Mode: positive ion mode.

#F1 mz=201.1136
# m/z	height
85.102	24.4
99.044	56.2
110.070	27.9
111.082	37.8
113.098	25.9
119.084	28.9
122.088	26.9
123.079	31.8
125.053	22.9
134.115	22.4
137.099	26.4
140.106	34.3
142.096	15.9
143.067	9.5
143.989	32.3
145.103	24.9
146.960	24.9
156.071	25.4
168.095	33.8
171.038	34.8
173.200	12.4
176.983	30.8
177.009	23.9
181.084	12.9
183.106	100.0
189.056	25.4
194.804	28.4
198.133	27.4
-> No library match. No confident formula. Neutral losses: CH2O2 + H2O to 137.099. Fragments with one fitting formula: 85.102 C6H13+. Retention 2.4 min.

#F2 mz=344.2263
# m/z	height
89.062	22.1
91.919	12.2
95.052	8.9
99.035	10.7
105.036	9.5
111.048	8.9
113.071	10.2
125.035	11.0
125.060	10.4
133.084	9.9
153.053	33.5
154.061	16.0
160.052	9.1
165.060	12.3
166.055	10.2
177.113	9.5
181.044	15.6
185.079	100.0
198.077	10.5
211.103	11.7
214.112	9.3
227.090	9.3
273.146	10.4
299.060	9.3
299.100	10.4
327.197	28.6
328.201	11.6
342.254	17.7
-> Composition C14H34NO8+; not identified further. This scan alone may not settle the call. Retention 2.5 min.

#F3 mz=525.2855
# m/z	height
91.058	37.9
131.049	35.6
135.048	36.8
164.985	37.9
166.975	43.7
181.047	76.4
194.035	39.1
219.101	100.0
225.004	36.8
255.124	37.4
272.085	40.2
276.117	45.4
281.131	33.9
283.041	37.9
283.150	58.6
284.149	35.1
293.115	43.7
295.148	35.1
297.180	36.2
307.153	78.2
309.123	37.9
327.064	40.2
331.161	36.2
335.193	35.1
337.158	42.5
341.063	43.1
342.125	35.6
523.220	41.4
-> Tentative composition C22H46NaO12+. Another ion of the same compound would help confirm this. Some main peaks are unassigned, so the spectrum may be mixed. Retention 3.0 min.

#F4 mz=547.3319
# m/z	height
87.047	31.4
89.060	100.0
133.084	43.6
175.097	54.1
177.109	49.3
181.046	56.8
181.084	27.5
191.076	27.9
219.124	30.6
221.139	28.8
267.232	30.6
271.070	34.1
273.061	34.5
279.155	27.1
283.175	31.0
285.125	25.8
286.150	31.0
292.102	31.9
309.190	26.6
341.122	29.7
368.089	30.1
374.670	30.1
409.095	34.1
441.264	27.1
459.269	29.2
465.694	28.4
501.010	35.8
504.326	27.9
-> Tentative composition C24H51O13+. This scan alone may not settle the call. Some main peaks are unassigned, so the spectrum may be mixed. Retention 3.1 min.

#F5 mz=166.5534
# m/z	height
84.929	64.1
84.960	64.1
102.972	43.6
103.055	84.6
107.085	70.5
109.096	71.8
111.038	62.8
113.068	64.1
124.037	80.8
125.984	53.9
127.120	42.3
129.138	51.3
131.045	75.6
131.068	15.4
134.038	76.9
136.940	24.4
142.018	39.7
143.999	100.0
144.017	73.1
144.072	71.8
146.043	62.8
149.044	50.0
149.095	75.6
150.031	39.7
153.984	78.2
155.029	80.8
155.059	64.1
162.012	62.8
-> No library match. No confident formula. Retention 3.0 min.

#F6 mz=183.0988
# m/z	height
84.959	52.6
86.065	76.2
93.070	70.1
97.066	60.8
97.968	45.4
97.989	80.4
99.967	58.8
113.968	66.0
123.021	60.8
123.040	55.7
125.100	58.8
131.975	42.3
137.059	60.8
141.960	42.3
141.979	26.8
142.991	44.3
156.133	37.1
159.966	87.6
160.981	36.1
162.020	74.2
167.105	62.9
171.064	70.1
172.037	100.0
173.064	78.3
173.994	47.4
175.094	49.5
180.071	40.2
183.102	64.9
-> Tentative composition C8H16NaO3+. This scan alone may not settle the call. Some main peaks are unassigned, so the spectrum may be mixed. Retention 3.0 min.

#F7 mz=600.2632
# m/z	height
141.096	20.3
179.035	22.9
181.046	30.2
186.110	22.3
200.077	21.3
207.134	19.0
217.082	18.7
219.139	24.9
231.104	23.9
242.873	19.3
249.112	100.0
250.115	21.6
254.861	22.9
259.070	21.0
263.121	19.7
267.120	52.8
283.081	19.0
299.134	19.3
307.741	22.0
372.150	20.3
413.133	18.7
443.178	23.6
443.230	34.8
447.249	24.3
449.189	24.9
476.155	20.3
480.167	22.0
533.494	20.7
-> Tentative composition C28H42NO13+. Class: Lignan glycosides. Retention 3.0 min.
Fragment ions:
  200.077 = C5H14NO7+
  219.139 = C14H19O2+
  231.104 = C17H13N+•
  249.112 = C14H17O4+
  267.120 = C14H19O5+
  283.081 = C13H15O7+
  299.134 = C11H23O9+
  372.150 = C13H26NO11+
  413.133 = C18H23NO10+•
  443.178 = C20H29NO10+•
  443.230 = C25H33NO6+•
  449.189 = C19H31NO11+•
  480.167 = C19H30NO13+

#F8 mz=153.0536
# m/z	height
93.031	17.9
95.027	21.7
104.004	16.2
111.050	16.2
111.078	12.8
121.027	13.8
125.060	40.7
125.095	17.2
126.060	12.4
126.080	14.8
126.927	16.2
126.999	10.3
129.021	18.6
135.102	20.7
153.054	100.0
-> Tentative composition C8H9O3+. This scan alone may not settle the call. Some main peaks are unassigned, so the spectrum may be mixed. Retention 2.7 min.

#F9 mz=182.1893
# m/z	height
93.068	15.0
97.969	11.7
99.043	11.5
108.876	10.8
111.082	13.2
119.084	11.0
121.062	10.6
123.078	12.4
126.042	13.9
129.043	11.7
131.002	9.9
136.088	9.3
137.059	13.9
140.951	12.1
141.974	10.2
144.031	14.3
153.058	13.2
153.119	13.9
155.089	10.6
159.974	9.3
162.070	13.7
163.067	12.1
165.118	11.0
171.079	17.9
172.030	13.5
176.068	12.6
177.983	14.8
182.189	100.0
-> Tentative composition C12H24N+. This scan alone may not settle the call. Some main peaks are unassigned, so the spectrum may be mixed. Retention 3.1 min.

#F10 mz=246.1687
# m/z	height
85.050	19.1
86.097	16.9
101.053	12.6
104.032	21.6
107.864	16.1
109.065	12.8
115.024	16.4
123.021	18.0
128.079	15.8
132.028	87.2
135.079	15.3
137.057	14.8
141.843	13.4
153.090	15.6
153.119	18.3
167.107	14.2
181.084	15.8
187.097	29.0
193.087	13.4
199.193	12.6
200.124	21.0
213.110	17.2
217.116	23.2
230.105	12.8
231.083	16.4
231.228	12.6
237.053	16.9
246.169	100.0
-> Tentative composition C12H24NO4+. Retention 2.4 min.

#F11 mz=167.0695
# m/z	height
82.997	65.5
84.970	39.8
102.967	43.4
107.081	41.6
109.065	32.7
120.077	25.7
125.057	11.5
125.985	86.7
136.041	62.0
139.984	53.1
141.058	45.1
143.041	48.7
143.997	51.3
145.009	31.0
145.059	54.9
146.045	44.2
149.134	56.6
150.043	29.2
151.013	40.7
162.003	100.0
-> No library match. No confident formula. Neutral losses: NH3 to 150.043. Fragments with one fitting formula: 109.065 C7H9O+. Retention 2.5 min.

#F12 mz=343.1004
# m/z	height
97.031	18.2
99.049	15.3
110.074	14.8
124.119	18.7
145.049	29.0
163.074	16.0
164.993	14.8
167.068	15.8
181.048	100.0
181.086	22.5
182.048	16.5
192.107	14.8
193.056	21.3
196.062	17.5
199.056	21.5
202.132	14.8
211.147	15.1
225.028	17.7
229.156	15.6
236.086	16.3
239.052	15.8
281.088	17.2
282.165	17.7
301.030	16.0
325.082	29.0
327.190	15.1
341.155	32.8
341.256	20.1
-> Composition C15H19O9+; not identified further. This scan alone may not settle the call. Some main peaks are unassigned, so the spectrum may be mixed. Retention 3.1 min.

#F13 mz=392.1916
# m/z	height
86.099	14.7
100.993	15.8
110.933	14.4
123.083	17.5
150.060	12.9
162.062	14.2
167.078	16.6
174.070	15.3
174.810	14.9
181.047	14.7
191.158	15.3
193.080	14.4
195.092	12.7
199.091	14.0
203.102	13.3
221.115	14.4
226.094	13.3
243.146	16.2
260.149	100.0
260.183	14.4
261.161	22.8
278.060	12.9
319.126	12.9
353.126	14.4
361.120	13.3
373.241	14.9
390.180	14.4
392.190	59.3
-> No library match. No confident formula. Neutral losses: C5H8O4 to 260.149. Retention 3.1 min.

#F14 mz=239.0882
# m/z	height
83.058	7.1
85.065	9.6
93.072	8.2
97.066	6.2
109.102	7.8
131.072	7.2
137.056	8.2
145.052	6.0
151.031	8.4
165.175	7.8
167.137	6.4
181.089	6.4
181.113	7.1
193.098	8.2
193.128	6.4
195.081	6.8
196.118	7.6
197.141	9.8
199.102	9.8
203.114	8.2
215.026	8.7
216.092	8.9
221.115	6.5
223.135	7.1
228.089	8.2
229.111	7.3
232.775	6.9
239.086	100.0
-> Composition C10H16NaO5+; not identified further. Another ion of the same compound would help confirm this. Retention 2.8 min.

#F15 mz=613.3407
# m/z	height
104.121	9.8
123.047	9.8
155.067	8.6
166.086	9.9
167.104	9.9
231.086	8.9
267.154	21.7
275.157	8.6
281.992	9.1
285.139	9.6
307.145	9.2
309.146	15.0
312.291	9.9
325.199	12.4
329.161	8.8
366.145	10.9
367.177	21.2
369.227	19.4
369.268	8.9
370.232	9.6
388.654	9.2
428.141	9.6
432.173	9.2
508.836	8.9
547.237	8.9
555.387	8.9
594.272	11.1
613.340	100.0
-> Tentative composition C26H54NaO14+. Another ion of the same compound would help confirm this. Retention 3.2 min.

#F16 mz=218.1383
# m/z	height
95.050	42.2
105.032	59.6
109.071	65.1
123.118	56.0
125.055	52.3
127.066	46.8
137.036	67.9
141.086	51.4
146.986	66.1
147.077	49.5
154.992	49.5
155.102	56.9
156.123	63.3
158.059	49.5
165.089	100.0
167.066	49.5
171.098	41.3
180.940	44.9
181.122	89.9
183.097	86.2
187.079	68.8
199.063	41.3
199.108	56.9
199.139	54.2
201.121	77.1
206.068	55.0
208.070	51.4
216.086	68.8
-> Tentative composition C10H20NO4+. Some main peaks are unassigned, so the spectrum may be mixed. Retention 2.4 min.

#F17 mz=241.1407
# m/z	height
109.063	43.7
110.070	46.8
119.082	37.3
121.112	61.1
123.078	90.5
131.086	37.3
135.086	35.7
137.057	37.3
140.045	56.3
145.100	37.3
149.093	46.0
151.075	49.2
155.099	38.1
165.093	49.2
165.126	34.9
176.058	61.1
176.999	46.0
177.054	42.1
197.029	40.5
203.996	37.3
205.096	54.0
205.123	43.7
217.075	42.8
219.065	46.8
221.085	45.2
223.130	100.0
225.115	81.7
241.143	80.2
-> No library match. No confident formula. Neutral losses: H2O to 223.130. Fragments with one fitting formula: 140.045 C5H6N3O2+. Retention 2.7 min.

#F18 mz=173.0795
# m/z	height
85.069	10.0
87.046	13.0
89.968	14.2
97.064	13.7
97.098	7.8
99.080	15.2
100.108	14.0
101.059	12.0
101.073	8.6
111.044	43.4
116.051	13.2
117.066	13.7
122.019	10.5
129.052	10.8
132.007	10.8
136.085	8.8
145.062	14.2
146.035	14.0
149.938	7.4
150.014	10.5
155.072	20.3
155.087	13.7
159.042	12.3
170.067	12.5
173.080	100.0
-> Tentative composition C8H13O4+. Retention 3.0 min.

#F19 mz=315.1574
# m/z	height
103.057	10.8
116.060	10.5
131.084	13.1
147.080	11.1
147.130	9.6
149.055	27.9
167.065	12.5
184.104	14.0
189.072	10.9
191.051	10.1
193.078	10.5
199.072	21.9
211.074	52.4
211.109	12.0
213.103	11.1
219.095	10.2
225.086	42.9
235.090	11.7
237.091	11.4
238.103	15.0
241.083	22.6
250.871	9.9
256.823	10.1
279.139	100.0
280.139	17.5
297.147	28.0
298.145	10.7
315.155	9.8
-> C19H23O4+; most likely C19H22O4 as [M+H]+. No structure assigned. Some main peaks are unassigned, so the spectrum may be mixed. Retention 3.0 min.

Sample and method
Organism: Homo sapiens
Mass spectrometer: maXis
Sample metadata: material: skin swab, index finger; extract: ethanol-water (1:1); method: C18 reverse phase, ESI positive, maXis Impact HD; clinical group: healthy
Dataset: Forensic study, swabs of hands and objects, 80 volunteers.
